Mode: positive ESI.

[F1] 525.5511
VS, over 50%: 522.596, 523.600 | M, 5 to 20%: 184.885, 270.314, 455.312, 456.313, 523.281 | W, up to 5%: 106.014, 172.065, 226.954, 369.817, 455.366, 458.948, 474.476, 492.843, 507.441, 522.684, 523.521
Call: Likely inorganic or metal-containing ion. Eluted at 11.1 min.

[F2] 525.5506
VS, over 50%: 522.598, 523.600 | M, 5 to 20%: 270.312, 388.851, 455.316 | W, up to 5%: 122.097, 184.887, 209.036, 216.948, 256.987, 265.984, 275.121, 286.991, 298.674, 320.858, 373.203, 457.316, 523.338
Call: Likely inorganic or metal-containing ion. Eluted at 11.2 min.

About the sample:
Organism or sample type: Cyanobacteria
Acquired on: maXis
Preparation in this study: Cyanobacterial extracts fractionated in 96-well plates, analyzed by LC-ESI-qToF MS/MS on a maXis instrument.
Method: LC-ESI-qToF MS/MS, maXis
Dataset: Cyanobacteria
